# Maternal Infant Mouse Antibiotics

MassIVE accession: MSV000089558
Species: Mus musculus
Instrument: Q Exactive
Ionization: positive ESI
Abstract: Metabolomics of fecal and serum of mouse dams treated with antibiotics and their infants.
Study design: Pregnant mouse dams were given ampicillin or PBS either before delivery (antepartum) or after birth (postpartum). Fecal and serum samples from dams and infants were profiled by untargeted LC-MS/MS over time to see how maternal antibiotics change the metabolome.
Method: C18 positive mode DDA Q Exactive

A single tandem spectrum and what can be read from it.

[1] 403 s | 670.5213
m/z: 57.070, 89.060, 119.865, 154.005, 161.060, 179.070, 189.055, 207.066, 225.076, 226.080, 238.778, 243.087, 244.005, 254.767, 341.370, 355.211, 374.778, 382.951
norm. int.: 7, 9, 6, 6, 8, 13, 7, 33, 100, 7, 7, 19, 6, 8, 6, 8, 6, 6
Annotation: Fragments with one fitting formula: 89.060 C4H9O2+, 57.070 C4H9+. No formula scored well. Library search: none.
